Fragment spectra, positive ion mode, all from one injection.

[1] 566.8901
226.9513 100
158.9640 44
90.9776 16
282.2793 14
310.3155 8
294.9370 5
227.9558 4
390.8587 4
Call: Probably not a sample metabolite as such: salt cluster ion, C8O8F12Na5+. Confidence 0.82. Elutes at 9.5 min.

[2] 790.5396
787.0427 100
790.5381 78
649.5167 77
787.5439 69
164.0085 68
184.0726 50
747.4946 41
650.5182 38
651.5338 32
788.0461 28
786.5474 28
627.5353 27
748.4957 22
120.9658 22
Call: Losses from the precursor: C3H6 to 748.4957, C2H8NO4P to 649.5167. Ion formula probably C45H77NO8P+. This scan alone may not settle the call. Elutes at 9.6 min.

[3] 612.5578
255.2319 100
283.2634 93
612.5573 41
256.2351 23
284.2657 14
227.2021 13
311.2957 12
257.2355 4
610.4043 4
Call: C37H74NO5+; most likely C37H74NO5 as [M]+. No structure assigned. This scan alone may not settle the call. Confidence 0.79. Elutes at 9.6 min.
Ranked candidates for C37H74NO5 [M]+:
CCCCCCCCCCCCCCCC(=O)OCC[N+](C)(CCO)CCOC(=O)CCCCCCCCCCCCC (in silico) 0.15
something else 0.85

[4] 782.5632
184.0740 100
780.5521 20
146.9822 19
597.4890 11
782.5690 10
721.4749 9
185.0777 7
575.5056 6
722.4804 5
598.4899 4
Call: Ion formula probably C44H81NO8P+. Confidence 0.70. Elutes at 9.7 min.

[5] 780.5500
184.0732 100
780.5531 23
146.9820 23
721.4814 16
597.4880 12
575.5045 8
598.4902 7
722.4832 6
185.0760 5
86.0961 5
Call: Ion formula probably C42H80NNaO8P+. Class: Glycerophospholipids. Confidence 0.62. Elutes at 9.8 min.

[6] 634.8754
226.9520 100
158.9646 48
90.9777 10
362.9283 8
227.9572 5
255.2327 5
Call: Likely inorganic or metal-containing ion. Confidence 0.80. Elutes at 10.0 min.

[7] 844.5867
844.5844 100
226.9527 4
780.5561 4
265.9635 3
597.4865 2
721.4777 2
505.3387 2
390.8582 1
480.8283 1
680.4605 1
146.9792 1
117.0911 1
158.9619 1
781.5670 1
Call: Ion formula probably C49H83NO8P+. This scan alone may not settle the call. Elutes at 10.0 min.

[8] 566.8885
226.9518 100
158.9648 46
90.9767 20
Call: Likely inorganic or metal-containing ion. Confidence 0.80. Elutes at 10.0 min.

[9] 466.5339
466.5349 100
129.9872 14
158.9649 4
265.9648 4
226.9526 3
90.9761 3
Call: Likely inorganic or metal-containing ion. Confidence 0.80. Elutes at 10.1 min.

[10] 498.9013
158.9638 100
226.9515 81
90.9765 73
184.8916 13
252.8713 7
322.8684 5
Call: Probably not a sample metabolite as such: salt cluster ion, C7H3O10F6Na6+. Confidence 0.96. Elutes at 10.1 min.

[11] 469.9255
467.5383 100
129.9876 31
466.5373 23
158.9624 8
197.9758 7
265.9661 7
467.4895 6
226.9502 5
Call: Likely inorganic or metal-containing ion. Confidence 0.80. Elutes at 10.1 min.

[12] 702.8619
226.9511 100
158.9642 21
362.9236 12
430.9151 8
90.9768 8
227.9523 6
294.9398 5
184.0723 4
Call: Probably not a sample metabolite as such: salt cluster ion, C7H14O21P2Na9+. This scan alone may not settle the call. Confidence 0.77. Elutes at 10.2 min.

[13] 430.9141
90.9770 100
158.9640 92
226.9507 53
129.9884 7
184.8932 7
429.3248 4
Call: Likely inorganic or metal-containing ion. Confidence 0.80. Elutes at 10.4 min.

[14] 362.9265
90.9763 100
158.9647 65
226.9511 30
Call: Likely inorganic or metal-containing ion. Confidence 0.80. Elutes at 10.5 min.

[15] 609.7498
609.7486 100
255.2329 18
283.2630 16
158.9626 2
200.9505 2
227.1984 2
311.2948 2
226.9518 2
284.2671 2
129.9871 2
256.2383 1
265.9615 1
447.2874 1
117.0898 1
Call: Likely inorganic or metal-containing ion. This scan alone may not settle the call. Confidence 0.78. Elutes at 10.5 min.

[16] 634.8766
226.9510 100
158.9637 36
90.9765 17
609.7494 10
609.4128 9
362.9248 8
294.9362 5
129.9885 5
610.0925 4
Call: Likely inorganic or metal-containing ion. Confidence 0.80. Elutes at 10.5 min.

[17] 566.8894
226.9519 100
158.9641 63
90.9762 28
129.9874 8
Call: Likely inorganic or metal-containing ion. Confidence 0.80. Elutes at 10.6 min.

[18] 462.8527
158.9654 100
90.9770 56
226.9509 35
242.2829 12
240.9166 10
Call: Probably not a sample metabolite as such: salt cluster ion, C4H8O10Cl2Na6K+. Confidence 0.87. Elutes at 10.6 min.

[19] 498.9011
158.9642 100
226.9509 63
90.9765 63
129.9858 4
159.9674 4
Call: Probably not a sample metabolite as such: salt cluster ion, C7H3O10F6Na6+. Confidence 0.96. Elutes at 10.6 min.

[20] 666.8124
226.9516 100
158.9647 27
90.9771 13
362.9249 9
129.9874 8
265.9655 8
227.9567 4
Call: Likely inorganic or metal-containing ion. Confidence 0.80. Elutes at 10.6 min.

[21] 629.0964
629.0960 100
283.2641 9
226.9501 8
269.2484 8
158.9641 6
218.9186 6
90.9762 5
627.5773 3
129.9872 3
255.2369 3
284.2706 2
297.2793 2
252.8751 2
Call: Likely inorganic or metal-containing ion. Confidence 0.80. Elutes at 10.6 min.

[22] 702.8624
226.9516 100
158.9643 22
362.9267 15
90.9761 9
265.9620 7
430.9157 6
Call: Probably not a sample metabolite as such: salt cluster ion, C7H14O21P2Na9+. This scan alone may not settle the call. Confidence 0.69. Elutes at 10.7 min.

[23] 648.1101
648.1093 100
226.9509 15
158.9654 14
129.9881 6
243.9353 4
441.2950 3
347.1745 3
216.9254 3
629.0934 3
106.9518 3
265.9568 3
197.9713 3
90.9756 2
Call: Likely inorganic or metal-containing ion. Confidence 0.80. Elutes at 10.9 min.

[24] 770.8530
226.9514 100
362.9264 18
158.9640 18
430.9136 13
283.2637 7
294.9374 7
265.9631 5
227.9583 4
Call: Probably not a sample metabolite as such: salt cluster ion, C11H7O18F6Na10+. This scan alone may not settle the call. Confidence 0.88. Elutes at 10.9 min.

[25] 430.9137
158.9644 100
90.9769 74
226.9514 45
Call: Likely inorganic or metal-containing ion. Confidence 0.80. Elutes at 10.9 min.

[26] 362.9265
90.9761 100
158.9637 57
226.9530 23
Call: Likely inorganic or metal-containing ion. Confidence 0.80. Elutes at 11.0 min.

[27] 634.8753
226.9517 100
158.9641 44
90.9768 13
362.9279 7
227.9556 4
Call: Likely inorganic or metal-containing ion. Confidence 0.80. Elutes at 11.0 min.

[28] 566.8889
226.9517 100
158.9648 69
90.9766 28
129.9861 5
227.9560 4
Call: Likely inorganic or metal-containing ion. Confidence 0.80. Elutes at 11.1 min.

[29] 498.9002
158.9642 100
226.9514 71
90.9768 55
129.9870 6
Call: Probably not a sample metabolite as such: salt cluster ion, C7H3O10F6Na6+. Confidence 0.96. Elutes at 11.1 min.

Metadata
Source: Mus musculus
Instrument: impact
Preparation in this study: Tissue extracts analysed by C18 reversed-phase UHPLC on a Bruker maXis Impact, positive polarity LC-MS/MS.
This injection: treatment: Trichomonas colonization; material: vagina; method: C18 RP-UHPLC positive maXis Impact
